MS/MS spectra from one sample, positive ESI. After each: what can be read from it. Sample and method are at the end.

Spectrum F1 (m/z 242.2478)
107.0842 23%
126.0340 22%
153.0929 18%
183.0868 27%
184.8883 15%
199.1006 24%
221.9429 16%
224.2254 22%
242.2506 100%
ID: Tentative composition C15H32NO+. This scan alone may not settle the call. tR 7.3 min.

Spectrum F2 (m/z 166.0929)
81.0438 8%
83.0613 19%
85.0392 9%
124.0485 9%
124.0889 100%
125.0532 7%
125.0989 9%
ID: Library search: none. Formula: undetermined. By mass alone: 85.0392 C3H5N2O+. tR 7.3 min.

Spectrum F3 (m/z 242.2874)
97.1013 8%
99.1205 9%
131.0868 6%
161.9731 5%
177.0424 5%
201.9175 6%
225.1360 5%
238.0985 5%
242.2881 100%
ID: Tentative composition C16H36N+. This scan alone may not settle the call. tR 7.3 min.

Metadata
Organism or sample type: Homo sapiens
Mass spectrometer: impact
Study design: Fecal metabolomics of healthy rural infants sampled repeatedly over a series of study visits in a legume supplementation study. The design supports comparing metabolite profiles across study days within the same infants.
This injection: extract: ethanol-water (9:1); method: C18 reverse phase, ESI positive, Maxis Impact HD; time: day 12; clinical group: healthy; material: feces
Project: Malawi Legume Study
Tags: Stool, metabolomics
Accession: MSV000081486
